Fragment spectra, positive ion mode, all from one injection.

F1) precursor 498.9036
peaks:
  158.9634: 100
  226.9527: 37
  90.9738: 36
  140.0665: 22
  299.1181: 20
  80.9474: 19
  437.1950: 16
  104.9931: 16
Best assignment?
Likely salt cluster ion: C7H3O10F6Na6+. tR 11.2 min.

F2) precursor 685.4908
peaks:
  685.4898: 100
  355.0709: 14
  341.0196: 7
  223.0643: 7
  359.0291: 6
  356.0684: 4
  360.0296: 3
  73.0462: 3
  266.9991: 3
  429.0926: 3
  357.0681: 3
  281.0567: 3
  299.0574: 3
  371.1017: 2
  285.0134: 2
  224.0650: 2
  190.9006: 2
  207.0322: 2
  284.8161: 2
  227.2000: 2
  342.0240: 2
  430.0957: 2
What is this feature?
Reads as siloxane background ion. tR 9.4 min.

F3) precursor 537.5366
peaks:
  282.2793: 100  # C18H36NO+
  299.3053: 20  # C18H39N2O+
  283.2821: 19
  281.2956: 13  # C18H37N2+
Which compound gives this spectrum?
Tentatively N-[2-(hexadecanoylamino)ethyl]hexadecanamide, CCCCCCCCCCCCCCCC(=O)NCCNC(=O)CCCCCCCCCCCCCCC or a related isomer (C34H68N2O2, [M+H]+). tR 11.8 min.
Chance of each structure for C34H68N2O2 [M+H]+: N-[2-(hexadecanoylamino)ethyl]hexadecanamide, CCCCCCCCCCCCCCCC(=O)NCCNC(=O)CCCCCCCCCCCCCCC: 0.68; none of these: 0.32

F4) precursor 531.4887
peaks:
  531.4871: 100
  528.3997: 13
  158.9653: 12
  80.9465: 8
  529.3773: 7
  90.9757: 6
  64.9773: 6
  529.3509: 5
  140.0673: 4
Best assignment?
Tentative composition C32H64N2NaO2+. This ion alone may not settle the call. tR 10.8 min.

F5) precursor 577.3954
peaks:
  227.1998: 100  # C14H27O2+
  228.2026: 15
  575.3787: 7
Which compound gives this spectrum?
Tentative composition C30H57O10+. This scan alone may not settle the call. tR 9.5 min.
Chance of each structure for C30H56O10 [M+H]+: C=C(C)C(=O)OCCOCCOCCOCCOCCOCCOCCOC(=O)CCCCCCCCCCC: 0.09; CCCCCCCCCCCC(O)CC(=O)OC(CCCCCCC)CC(=O)OC1OC(CO)C(O)C(O)C1O: 0.03; none of these: 0.88

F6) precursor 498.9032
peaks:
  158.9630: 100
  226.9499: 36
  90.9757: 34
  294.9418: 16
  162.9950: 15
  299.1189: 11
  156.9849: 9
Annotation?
Likely salt cluster ion: C7H3O10F6Na6+. tR 11.7 min.

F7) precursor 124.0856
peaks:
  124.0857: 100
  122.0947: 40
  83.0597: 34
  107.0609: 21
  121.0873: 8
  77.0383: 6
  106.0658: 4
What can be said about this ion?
Low-mass fragments fit 83.0597 C4H7N2+, 77.0383 C6H5+. No formula scored well. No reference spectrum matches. tR 12.2 min.

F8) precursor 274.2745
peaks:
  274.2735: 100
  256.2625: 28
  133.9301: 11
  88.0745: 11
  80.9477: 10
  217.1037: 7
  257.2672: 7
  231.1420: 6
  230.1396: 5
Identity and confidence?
Likely formula C16H35NO2 ([M+H]+, ion C16H36NO2+). tR 11.0 min.

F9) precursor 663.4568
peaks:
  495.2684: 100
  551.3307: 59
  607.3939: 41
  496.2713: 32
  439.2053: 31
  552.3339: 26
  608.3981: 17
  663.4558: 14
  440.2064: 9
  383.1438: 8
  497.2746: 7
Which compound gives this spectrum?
Tentative composition C42H64O4P+. This scan alone may not settle the call. tR 11.1 min.

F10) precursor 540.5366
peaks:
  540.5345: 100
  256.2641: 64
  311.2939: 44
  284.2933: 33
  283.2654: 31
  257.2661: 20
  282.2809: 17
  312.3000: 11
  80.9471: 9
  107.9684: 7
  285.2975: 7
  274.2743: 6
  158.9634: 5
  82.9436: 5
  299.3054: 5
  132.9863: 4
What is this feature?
Tentative composition C34H70NO3+. This scan alone may not settle the call. tR 10.6 min.

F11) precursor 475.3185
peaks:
  251.0654: 100  # C7H17NaO6P+
  171.0991: 35  # C7H16NaO3+
  363.1913: 28  # C15H33NaO6P+ (C8H16 lost)
  475.3194: 26  # precursor
  120.9664: 21
  252.0685: 10
  364.1960: 7
  233.0897: 5
Identity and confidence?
Likely formula C23H49O6P ([M+Na]+, ion C23H49NaO6P+). Likely class: Organic phosphoric acids and derivatives. tR 8.6 min.

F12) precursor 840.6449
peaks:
  227.2002: 100  # C14H27O2+
  228.2038: 14
  840.6473: 11  # precursor
What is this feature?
[M+NH4]+ of C44H86O13; probably CCCCCCCCCCCC(=O)OCCOCCOCCOCCOCCOCCOCCOCCOCCOCCOC(=O)CCCCCCCCCCC or a near isomer. tR 9.7 min.
Chance of each structure for C44H86O13 [M+NH4]+: CCCCCCCCCCCC(=O)OCCOCCOCCOCCOCCOCCOCCOCCOCCOCCOC(=O)CCCCCCCCCCC: 0.79; none of these: 0.21

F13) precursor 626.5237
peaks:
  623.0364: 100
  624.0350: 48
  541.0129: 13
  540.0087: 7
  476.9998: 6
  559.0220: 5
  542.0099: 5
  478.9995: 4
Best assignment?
Tentative composition C33H72NO9+. Some main peaks are unassigned, so the spectrum may be mixed. tR 9.1 min.

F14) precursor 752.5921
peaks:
  227.2003: 100  # C14H27O2+
  228.2039: 15
  752.5920: 6  # precursor
What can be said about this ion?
Tentatively CCCCCCCCCCCC(=O)OCCOCCOCCOCCOCCOCCOCCOCCOC(=O)CCCCCCCCCCC or a related isomer (C40H78O11, [M+NH4]+). This scan alone may not settle the call. tR 9.8 min.
Chance of each structure for C40H78O11 [M+NH4]+: CCCCCCCCCCCC(=O)OCCOCCOCCOCCOCCOCCOCCOCCOC(=O)CCCCCCCCCCC: 0.59; none of these: 0.41

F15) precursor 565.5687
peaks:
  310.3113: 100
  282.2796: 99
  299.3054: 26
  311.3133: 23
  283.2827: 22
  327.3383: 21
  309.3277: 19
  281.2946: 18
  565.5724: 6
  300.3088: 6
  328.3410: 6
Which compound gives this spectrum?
Tentative composition C36H73N2O2+. The call may need more than this one scan. tR 10.4 min.

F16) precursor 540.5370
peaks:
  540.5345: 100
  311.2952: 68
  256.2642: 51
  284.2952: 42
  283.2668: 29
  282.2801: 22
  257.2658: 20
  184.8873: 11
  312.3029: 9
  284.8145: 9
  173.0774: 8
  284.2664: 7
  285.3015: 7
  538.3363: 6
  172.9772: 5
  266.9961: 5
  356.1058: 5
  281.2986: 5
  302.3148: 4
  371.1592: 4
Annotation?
Tentative composition C34H70NO3+. This scan alone may not settle the call. tR 10.1 min.

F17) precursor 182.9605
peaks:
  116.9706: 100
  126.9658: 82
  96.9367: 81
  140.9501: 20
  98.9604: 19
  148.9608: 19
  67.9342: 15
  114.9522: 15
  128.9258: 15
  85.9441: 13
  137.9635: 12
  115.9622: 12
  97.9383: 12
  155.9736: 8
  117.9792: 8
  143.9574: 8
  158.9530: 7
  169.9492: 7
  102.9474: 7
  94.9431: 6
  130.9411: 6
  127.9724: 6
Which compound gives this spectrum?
Reads as inorganic or metal-containing ion. tR 12.2 min.

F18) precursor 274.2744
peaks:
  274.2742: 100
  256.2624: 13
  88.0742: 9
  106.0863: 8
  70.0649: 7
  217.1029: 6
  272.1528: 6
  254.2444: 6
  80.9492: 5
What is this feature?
Likely formula C16H35NO2 ([M+H]+, ion C16H36NO2+). tR 10.5 min.

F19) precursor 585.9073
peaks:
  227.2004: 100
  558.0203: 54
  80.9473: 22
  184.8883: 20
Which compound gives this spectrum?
Reads as inorganic or metal-containing ion. This scan alone may not settle the call. tR 9.5 min.

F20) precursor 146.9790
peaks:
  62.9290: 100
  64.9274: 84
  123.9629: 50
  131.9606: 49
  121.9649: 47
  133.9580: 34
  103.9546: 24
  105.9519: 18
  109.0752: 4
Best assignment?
Reads as inorganic or metal-containing ion. tR 12.1 min.

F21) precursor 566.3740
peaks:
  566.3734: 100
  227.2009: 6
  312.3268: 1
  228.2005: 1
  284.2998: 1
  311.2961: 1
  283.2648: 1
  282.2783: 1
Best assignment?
Candidate ion formulas, none certain: C28H58NO6P2+ 0.18. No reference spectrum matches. tR 9.5 min.

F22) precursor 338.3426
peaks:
  97.1006: 100  # C7H13+
  83.0852: 87  # C6H11+
  135.1160: 87  # C10H15+
  121.1003: 71  # C9H13+
  149.1318: 67  # C11H17+ (C11H27NO lost)
  95.0850: 60  # C7H11+
  338.3417: 57  # precursor
  100.0754: 56  # C5H10NO+
  114.0905: 52  # C6H12NO+
  111.0799: 49  # C7H11O+
  107.0848: 49  # C8H11+
  109.1002: 45  # C8H13+
  97.0643: 45  # C6H9O+
  93.0692: 43  # C7H9+
  303.3040: 40  # C22H39+ (H2O + NH3 lost)
  128.1063: 39  # C7H14NO+
  69.0696: 39  # C5H9+
  111.1164: 35  # C8H15+
  125.0959: 33  # C8H13O+
  81.0692: 31  # C6H9+
  139.1108: 31  # C9H15O+ (C13H29N lost)
  163.1475: 30  # C12H19+ (C10H25NO lost)
Best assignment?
Likely formula C22H43NO ([M+H]+, ion C22H44NO+). tR 9.3 min.

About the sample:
Source given for the study: Marine Sediment
Mass spectrometer: impact
Study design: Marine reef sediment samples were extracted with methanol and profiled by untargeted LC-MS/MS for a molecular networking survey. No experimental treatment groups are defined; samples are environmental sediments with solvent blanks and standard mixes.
Material: marine reef sediment
Extract: 50% methanol
Method: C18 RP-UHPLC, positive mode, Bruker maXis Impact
Title: SEED Sediment Samples Dec 2018
Tags: Marine Sediment, Reef, Soil
Accession: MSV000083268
